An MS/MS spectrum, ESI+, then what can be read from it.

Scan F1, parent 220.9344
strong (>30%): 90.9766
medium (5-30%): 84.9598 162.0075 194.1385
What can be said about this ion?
Reads as inorganic or metal-containing ion. It comes off at 0.1 min.

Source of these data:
Organism: Rattus norvegicus
Acquired on: maXis
Material: feces
Method: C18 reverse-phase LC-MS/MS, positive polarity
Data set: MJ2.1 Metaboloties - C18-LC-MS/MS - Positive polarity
